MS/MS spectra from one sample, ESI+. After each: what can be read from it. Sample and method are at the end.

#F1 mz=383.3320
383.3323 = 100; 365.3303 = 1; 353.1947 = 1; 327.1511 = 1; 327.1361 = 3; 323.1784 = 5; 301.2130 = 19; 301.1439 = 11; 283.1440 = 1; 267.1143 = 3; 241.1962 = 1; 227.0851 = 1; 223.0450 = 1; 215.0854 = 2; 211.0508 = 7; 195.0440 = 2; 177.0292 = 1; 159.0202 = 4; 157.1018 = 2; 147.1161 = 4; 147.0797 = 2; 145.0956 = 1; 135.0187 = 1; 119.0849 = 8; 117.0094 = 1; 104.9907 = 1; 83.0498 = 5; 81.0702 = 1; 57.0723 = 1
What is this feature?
Small ions: 157.1018 C12H13+, 147.1161 C11H15+, 119.0849 C9H11+, 83.0498 C5H7O+, 81.0702 C6H9+. RT = 2.3 min

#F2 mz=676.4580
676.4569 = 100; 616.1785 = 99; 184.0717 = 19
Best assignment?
Tentative composition C39H64NO8+. The selected precursor is its M+2 isotope peak. RT = 2.6 min

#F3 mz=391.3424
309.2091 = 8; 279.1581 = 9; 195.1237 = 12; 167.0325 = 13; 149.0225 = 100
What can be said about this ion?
Composition C22H47O5+; not identified further. This ion alone may not settle the call. RT = 2.6 min

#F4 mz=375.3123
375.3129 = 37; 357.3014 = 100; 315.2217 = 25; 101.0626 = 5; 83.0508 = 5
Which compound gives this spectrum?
Formula candidates: C21H43O5+, score 0.73; C22H39N4O+, score 0.26. The first would be C21H42O5 as [M+H]+. Losses from the precursor: H2O to 357.3014. RT = 2.6 min

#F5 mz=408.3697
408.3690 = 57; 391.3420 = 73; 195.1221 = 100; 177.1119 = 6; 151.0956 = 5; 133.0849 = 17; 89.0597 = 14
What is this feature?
[M+NH4]+ of C22H46O5; a weak lead is 2-[2-[2-(2-tetradecoxyethoxy)ethoxy]ethoxy]ethanol, CCCCCCCCCCCCCCOCCOCCOCCOCCO or something close to it. Likely class: Organooxygen compounds. Confidence 0.51. RT = 2.6 min.
Peak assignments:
- m/z 408.3690 precursor
- m/z 391.3420 C22H47O5+ (NH3 lost)
- m/z 195.1221 C8H19O5+
- m/z 151.0956 C6H15O4+
Structure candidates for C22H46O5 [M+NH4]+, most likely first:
- 2-[2-[2-(2-tetradecoxyethoxy)ethoxy]ethoxy]ethanol, CCCCCCCCCCCCCCOCCOCCOCCOCCO (0.51)
- other (0.49)

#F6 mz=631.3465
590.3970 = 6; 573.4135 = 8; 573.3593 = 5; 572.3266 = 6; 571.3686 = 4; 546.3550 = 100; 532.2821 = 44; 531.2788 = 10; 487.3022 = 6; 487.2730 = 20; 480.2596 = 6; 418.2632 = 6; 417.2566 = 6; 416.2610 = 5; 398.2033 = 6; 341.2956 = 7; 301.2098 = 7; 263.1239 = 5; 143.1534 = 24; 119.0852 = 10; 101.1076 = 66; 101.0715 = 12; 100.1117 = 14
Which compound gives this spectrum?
Small ions: 143.1534 C8H19N2+, 119.0852 C9H11+, 101.1076 C5H13N2+, 101.0715 C4H9N2O+, 100.1117 C6H14N+. RT = 2.3 min

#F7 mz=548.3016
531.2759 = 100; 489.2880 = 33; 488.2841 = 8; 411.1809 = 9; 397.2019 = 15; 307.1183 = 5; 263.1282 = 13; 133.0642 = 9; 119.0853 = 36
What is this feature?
Tentative composition C33H42NO6+. This scan alone may not settle the call. Confidence 0.88. RT = 2.3 min.
Peak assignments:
- m/z 531.2759 C33H39O6+ (NH3 lost)
- m/z 489.2880 C31H39NO4+•
- m/z 411.1809 C24H27O6+
- m/z 397.2019 C24H29O5+
- m/z 307.1183 C16H19O6+
- m/z 263.1282 C15H19O4+
- m/z 133.0642 C9H9O+
- m/z 119.0853 C9H11+

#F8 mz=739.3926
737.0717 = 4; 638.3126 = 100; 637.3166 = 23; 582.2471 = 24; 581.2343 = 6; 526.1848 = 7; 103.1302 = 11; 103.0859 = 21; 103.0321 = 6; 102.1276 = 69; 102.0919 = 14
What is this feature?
Small ions: 103.0859 C4H11N2O+, 102.1276 C6H16N+, 102.0919 C5H12NO+. RT = 2.6 min

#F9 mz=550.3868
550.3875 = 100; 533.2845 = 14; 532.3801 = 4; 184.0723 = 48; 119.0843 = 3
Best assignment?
Likely the lipid LPC 20:1 (C28H56NO7P, [M+H]+). Confidence 0.77. RT = 2.4 min.
Peak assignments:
- m/z 550.3875 precursor
- m/z 184.0723 C5H15NO4P+
- m/z 119.0843 C9H11+

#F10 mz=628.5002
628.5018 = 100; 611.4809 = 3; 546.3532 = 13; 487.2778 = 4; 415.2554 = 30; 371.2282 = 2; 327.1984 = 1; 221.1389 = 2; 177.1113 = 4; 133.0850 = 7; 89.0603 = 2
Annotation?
Ion C32H70NO10+, likely [M+NH4]+ of C32H66O10; structure open. Likely class: Organooxygen compounds. Confidence 0.85. RT = 2.2 min.
Peak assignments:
- m/z 628.5018 precursor
- m/z 415.2554 C18H39O10+
- m/z 371.2282 C16H35O9+
- m/z 327.1984 C14H31O8+
- m/z 221.1389 C10H21O5+
- m/z 177.1113 C8H17O4+
- m/z 133.0850 C6H13O3+
- m/z 89.0603 C4H9O2+
Structure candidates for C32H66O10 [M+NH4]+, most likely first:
- CCCCCCCCCCCCCCOCCOCCOCCOCCOCCOCCOCCOCCOCCO (0.44)
- CCCCCCCCCCCCC(C)OCCOCCOCCOCCOCCOCCOCCOCCOCCO (in silico) (0.03)
- other (0.53)

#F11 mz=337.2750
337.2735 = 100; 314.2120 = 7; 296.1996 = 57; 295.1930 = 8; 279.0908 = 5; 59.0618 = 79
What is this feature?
Tentative composition C21H37O3+. RT = 2.3 min

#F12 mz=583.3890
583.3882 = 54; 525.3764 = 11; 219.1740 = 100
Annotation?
Tentative composition C33H51N4O5+. Confidence 0.57. RT = 2.5 min.
Peak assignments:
- m/z 583.3882 precursor
- m/z 525.3764 C31H49N4O3+ (C2H2O2 lost)
- m/z 219.1740 C15H23O+
Structure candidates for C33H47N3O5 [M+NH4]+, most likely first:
- CC(C)(C)c1cc(Cn2c(=O)[nH]c(=O)n(Cc3cc(C(C)(C)C)c(O)c(C(C)(C)C)c3)c2=O)cc(C(C)(C)C)c1O (0.46)
- other (0.54)

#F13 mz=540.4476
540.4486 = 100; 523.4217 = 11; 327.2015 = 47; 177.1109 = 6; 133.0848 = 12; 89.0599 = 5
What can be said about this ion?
Ion C28H62NO8+, likely [M+NH4]+ of C28H58O8; structure open. Confidence 0.87. RT = 2.4 min.
Peak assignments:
- m/z 540.4486 precursor
- m/z 523.4217 C28H59O8+ (NH3 lost)
- m/z 327.2015 C14H31O8+
Structure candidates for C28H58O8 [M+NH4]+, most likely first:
- CCCCCCCCCCCCCCOCCOCCOCCOCCOCCOCCOCCO (0.26)
- CCCCCCCCCCCCC(C)OCCOCCOCCOCCOCCOCCOCCO (in silico) (0.06)
- other (0.68)

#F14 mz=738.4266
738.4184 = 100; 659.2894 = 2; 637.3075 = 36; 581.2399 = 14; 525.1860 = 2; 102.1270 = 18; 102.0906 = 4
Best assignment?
Formula candidates: C35H64NO15+, score 0.15. Small ions: 102.1270 C6H16N+. RT = 2.7 min

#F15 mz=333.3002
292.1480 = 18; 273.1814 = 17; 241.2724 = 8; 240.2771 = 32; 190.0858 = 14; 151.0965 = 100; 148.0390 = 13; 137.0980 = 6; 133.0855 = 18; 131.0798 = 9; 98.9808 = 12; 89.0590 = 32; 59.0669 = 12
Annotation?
Ion C19H41O4+, likely [M+H]+ of C19H40O4; structure open. Likely class: Organooxygen compounds. This scan alone may not settle the call. Confidence 0.91. RT = 2.3 min.
Peak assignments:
- m/z 151.0965 C6H15O4+
Structure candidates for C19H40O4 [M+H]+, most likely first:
- 2-[2-(2-tridecoxyethoxy)ethoxy]ethanol, CCCCCCCCCCCCCOCCOCCOCCO (0.43)
- 2-[2-[2-(11-methyldodecoxy)ethoxy]ethoxy]ethanol, CC(C)CCCCCCCCCCOCCOCCOCCO (0.03)
- 2-[2-(2-tridecan-2-yloxyethoxy)ethoxy]ethanol, CCCCCCCCCCCC(C)OCCOCCOCCO (0.03)
- other (0.51)

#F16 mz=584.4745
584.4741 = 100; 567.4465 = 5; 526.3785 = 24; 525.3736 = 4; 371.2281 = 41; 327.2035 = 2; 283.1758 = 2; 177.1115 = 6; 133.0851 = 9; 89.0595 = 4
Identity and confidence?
[M+NH4]+ of C30H62O9; a weak lead is CCCCCCCCCCCCCCOCCOCCOCCOCCOCCOCCOCCOCCO or something close to it. Likely class: Organooxygen compounds. Confidence 0.51. RT = 2.3 min.
Peak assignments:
- m/z 584.4741 precursor
- m/z 567.4465 C30H63O9+ (NH3 lost)
- m/z 371.2281 C16H35O9+
- m/z 283.1758 C12H27O7+
- m/z 177.1115 C8H17O4+
- m/z 133.0851 C6H13O3+
- m/z 89.0595 C4H9O2+
Structure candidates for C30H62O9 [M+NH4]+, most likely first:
- CCCCCCCCCCCCCCOCCOCCOCCOCCOCCOCCOCCOCCO (0.39)
- CCCCCCCCCCCCC(C)OCCOCCOCCOCCOCCOCCOCCOCCO (in silico) (0.05)
- other (0.56)

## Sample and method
Sample origin: Mus musculus
Study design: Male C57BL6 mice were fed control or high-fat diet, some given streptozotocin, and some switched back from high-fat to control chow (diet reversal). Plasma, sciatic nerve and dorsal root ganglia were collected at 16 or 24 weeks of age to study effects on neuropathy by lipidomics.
Time: 24 weeks of age
Treatment: high-fat diet, diet reversed to control
Strain: C57BL/6
Material: plasma
Title: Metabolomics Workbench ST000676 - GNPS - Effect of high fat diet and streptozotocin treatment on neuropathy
